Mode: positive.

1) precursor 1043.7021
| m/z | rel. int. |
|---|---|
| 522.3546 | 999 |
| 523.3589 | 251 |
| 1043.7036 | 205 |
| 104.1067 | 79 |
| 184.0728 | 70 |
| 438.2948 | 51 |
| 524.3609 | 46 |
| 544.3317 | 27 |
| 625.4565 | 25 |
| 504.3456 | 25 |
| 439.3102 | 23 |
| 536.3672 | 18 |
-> The ion is C52H105N2O14P2+. Much of the strong signal is not assigned to this ion. RT = 408 s

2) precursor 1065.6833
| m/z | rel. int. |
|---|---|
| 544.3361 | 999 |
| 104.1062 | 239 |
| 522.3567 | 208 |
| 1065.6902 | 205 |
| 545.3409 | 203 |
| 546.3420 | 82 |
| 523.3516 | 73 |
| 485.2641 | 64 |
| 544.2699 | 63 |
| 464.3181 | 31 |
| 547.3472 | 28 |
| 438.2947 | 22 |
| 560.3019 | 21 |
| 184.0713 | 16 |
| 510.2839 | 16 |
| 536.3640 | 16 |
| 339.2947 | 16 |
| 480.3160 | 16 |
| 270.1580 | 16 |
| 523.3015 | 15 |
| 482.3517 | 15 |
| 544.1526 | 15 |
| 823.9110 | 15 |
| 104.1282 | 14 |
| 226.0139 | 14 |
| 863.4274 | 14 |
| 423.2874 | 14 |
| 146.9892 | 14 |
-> The ion is C52H104N2NaO14P2+. Much of the strong signal is not assigned to this ion. RT = 410 s

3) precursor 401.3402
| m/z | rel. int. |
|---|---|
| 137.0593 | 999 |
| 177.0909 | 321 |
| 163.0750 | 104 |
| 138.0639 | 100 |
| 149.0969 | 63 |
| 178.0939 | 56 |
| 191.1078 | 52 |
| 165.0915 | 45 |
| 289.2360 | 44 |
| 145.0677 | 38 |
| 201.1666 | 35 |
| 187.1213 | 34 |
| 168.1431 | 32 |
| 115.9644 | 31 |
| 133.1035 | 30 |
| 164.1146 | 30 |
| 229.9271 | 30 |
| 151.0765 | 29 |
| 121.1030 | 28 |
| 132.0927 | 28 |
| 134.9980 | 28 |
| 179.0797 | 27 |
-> Tentative composition C27H45O2+. A better scan would help confirm this. RT = 428 s.
Peak formulas, by exact mass: 177.0909: C11H13O2+; 165.0915: C10H13O2+; 163.0750: C10H11O2+; 137.0593: C8H9O2+
Candidates for C27H44O2 [M+H]+, with the chance of each: CC(C)=CCCC(C)CCCC(C)CCCC1(C)CCc2cc(O)cc(C)c2O1, p=8%; CC(=CCCC(C)CCCC1(C)CCc2cc(O)cc(C)c2O1)CCCC(C)C, p=3%; none of these, p=89%

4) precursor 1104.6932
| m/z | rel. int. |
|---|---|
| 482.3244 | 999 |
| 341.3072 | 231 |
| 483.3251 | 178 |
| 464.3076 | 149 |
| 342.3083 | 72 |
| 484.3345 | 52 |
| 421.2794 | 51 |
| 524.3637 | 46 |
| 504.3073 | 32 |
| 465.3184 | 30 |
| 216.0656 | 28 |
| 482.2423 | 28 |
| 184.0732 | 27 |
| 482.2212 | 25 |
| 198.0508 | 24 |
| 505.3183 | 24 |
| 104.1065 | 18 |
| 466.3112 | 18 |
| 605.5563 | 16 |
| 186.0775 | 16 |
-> A weak lead: LPC 20:4, C28H50NO7P, [2M+NH4]+. Another ion of the same compound would help confirm this. RT = 433 s.
Peak formulas, by exact mass: 421.2794: C21H41O8+

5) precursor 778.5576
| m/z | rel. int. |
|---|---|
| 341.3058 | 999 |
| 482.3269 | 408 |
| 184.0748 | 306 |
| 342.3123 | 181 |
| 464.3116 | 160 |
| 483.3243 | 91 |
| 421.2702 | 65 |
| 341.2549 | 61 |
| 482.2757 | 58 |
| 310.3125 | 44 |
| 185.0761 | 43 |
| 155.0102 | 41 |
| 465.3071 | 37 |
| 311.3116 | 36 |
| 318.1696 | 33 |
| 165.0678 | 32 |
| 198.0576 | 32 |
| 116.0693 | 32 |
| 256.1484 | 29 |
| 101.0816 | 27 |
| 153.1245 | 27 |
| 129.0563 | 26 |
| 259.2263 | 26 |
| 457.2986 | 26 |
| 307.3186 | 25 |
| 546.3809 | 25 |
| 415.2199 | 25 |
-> C41H81NO10P+; most likely C41H80NO10P as [M+H]+. No structure assigned. Likely class: Glycerophospholipids. RT = 435 s.
Peak formulas, by exact mass: 464.3116: C23H47NO6P+; 421.2702: C21H42O6P+; 341.3058: C24H39N+•; 184.0748: C12H10NO+; 155.0102: C3H8O5P+

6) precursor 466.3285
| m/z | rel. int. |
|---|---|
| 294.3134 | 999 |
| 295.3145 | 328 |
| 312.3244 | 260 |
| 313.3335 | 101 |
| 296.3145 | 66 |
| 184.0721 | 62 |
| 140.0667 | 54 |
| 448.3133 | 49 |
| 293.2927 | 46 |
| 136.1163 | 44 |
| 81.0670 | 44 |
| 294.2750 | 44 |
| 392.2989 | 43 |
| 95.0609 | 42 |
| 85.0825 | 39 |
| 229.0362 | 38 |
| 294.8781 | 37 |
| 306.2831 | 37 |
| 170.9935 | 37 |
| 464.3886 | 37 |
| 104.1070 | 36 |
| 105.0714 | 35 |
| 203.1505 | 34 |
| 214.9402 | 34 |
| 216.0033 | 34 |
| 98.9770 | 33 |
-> The ion is C23H49NO6P+. A better scan would help confirm this. RT = 442 s

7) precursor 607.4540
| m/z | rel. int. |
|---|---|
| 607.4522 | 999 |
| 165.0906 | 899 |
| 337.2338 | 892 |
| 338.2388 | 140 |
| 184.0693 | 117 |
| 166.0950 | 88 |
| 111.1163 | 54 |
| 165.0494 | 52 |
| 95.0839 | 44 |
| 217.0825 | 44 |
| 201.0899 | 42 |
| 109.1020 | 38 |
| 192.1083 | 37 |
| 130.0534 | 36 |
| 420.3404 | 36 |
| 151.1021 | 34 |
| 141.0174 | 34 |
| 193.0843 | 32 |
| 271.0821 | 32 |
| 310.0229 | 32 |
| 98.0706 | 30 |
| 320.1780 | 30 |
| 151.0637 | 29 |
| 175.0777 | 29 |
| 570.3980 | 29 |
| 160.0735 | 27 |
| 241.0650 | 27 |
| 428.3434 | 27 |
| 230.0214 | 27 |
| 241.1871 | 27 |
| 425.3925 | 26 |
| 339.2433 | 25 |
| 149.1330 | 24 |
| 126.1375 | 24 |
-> Tentative composition C34H64NaO7+. RT = 453 s.
Peak formulas, by exact mass: 607.4522: C34H64NaO7+ (precursor); 337.2338: C18H34NaO4+; 201.0899: C13H13O2+; 165.0906: C10H13O2+; 111.1163: C8H15+

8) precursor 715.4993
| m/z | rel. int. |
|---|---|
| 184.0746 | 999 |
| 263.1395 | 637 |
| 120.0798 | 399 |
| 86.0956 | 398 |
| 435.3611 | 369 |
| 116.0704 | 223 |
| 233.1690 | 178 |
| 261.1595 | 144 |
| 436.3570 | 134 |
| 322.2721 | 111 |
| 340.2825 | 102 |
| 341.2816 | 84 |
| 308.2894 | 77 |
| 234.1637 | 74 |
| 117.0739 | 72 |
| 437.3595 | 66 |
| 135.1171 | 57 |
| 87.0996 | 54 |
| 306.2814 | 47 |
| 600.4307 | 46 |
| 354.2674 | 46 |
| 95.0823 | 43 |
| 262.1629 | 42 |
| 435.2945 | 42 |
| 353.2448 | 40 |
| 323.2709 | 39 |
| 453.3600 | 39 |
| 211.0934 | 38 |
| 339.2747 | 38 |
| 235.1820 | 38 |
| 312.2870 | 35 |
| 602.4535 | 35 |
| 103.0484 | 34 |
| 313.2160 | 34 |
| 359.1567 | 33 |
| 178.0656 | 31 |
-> Low-mass fragments fit 135.1171 C10H15+, 116.0704 C5H10NO2+, 86.0956 C5H12N+. RT = 495 s

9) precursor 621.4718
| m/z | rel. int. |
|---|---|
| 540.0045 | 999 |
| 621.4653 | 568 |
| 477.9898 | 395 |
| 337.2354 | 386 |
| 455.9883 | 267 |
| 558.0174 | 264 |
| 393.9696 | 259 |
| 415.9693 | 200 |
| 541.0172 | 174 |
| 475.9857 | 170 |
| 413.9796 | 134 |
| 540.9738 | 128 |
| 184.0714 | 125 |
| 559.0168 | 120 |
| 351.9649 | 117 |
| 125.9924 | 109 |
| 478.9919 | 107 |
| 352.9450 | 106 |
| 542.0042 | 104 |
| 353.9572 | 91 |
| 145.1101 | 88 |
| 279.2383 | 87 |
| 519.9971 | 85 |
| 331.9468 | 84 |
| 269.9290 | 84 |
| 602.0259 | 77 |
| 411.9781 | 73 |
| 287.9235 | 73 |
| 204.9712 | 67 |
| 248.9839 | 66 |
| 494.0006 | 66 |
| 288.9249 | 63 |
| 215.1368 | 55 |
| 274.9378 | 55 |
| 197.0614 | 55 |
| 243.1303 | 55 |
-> Tentative composition C35H66NaO7+. A better scan would help confirm this. Much of the strong signal is not assigned to this ion. RT = 502 s

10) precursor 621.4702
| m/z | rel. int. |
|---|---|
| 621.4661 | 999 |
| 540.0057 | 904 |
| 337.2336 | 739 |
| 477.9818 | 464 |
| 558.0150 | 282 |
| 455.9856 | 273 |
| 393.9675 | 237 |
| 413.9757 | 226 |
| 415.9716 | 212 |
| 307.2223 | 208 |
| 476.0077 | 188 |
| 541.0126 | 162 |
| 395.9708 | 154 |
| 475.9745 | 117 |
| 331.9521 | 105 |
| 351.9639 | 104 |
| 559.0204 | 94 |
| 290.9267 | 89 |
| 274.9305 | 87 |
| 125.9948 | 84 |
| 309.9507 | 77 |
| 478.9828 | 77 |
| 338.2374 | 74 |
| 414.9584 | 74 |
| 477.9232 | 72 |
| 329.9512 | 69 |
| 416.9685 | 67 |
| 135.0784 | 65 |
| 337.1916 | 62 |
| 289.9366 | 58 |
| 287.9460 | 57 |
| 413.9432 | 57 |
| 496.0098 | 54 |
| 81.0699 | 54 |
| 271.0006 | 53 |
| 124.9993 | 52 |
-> Tentative composition C35H66NaO7+. A better scan would help confirm this. Much of the strong signal is not assigned to this ion. RT = 504 s

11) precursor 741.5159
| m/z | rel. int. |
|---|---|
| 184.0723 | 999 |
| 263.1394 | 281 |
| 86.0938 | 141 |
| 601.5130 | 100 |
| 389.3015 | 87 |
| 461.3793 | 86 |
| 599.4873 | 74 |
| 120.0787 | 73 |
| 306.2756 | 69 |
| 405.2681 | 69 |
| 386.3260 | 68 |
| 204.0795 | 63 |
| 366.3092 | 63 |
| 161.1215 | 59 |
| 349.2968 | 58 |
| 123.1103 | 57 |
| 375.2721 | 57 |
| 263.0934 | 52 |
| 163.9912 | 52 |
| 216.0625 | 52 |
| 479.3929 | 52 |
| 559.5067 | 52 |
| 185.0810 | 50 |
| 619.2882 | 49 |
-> Tentative composition C40H74N2O8P+. RT = 504 s.
Peak formulas, by exact mass: 559.5067: C37H67O3+; 389.3015: C20H41N2O5+; 386.3260: C22H44NO4+; 216.0625: C5H15NO6P+; 204.0795: C15H10N+; 185.0810: C9H13O4+; 184.0723: C5H15NO4P+

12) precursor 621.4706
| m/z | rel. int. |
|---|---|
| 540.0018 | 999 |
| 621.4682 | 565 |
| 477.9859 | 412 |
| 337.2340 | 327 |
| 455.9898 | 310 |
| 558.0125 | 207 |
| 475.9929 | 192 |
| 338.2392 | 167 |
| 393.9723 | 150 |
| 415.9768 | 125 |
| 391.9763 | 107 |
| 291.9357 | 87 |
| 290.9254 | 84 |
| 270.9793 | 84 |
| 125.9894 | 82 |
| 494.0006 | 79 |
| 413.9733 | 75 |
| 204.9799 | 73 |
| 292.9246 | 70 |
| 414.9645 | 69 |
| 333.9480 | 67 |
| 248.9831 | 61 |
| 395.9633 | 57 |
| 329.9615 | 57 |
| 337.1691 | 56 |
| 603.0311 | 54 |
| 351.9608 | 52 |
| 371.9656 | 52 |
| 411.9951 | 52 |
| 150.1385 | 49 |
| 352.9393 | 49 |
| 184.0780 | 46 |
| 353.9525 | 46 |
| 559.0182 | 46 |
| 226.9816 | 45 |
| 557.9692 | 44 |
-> Tentative composition C35H66NaO7+. A better scan would help confirm this. Much of the strong signal is not assigned to this ion. RT = 505 s

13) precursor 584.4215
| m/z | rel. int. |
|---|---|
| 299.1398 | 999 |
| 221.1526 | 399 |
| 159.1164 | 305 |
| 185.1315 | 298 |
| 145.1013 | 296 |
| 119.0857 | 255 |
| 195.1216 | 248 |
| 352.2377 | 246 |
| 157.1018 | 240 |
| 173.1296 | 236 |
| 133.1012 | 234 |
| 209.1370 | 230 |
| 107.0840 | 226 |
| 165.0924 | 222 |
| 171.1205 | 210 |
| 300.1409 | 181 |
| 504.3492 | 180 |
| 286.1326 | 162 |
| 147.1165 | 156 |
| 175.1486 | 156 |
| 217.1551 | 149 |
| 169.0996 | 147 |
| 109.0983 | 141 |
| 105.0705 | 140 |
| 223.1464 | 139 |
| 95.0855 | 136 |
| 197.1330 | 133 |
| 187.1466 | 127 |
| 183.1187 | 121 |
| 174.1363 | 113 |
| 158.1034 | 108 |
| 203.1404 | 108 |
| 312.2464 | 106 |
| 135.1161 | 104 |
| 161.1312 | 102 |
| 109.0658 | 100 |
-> Low-mass fragments fit 159.1164 C12H15+, 147.1165 C11H15+, 145.1013 C11H13+, 135.1161 C10H15+, 133.1012 C10H13+, 119.0857 C9H11+, 95.0855 C7H11+. RT = 550 s

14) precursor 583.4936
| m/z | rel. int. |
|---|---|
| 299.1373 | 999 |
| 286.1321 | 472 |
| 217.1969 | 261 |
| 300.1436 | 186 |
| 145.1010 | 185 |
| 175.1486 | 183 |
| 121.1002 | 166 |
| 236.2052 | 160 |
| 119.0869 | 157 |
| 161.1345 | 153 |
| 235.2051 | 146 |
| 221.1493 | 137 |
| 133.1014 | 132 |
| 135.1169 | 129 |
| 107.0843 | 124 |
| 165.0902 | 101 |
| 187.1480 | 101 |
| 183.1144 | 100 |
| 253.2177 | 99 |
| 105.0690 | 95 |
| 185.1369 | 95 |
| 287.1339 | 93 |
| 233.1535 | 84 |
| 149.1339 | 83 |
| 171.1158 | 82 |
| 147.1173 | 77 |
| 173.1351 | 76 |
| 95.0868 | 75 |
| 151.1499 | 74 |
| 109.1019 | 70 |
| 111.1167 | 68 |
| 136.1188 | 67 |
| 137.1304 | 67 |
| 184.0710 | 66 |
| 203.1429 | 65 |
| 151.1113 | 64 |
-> Tentative composition C35H67O6+. Another ion of the same compound would help confirm this. Much of the strong signal is not assigned to this ion. RT = 563 s

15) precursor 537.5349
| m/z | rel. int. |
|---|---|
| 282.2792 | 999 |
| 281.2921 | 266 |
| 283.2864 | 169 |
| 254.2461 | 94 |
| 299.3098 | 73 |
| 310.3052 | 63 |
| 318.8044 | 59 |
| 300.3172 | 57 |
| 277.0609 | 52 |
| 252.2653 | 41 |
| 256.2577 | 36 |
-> C34H69N2O2+; most likely C34H68N2O2 as [M+H]+. No structure assigned. A better scan would help confirm this. RT = 608 s.
Peak formulas, by exact mass: 282.2792: C18H36NO+
Candidates for C34H68N2O2 [M+H]+, with the chance of each: N-[2-(hexadecanoylamino)ethyl]hexadecanamide, CCCCCCCCCCCCCCCC(=O)NCCNC(=O)CCCCCCCCCCCCCCC, p=45%; none of these, p=55%

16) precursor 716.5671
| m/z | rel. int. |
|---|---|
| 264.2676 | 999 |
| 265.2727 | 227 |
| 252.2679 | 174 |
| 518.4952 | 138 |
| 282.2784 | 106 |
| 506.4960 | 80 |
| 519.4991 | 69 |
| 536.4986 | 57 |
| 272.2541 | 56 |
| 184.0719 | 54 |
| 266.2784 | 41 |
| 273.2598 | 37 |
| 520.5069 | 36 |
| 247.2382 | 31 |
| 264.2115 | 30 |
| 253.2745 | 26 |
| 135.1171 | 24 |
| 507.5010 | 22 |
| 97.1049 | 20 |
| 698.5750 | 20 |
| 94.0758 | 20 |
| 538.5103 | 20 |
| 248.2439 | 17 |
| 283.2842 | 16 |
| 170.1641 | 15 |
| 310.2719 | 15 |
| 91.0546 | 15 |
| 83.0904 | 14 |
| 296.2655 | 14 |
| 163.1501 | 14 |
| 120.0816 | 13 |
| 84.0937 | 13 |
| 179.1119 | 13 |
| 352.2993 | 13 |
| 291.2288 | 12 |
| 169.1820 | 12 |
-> Likely the lipid HexCer 34:1;O3 (C40H77NO9, [M+H]+). A better scan would help confirm this. RT = 619 s.
Peak formulas, by exact mass: 282.2784: C18H36NO+; 264.2676: C18H34N+; 252.2679: C17H34N+

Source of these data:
Sample origin: Mus musculus
Instrument: maXis
Study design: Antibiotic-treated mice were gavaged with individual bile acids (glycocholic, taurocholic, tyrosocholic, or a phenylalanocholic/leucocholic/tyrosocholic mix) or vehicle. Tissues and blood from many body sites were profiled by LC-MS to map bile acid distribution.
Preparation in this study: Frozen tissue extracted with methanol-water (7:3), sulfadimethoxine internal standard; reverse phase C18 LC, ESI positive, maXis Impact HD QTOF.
This injection: material: colon; treatment: gavage of phenylalanocholic, leucocholic and tyrosocholic acid mix; health: healthy; method: C18 reverse phase, ESI positive, maXis Impact HD; extract: methanol-water (7:3); background: antibiotic treated (ampicillin, vancomycin, neomycin, metronidazole)
Title: Antibiotic Mice All Tissue
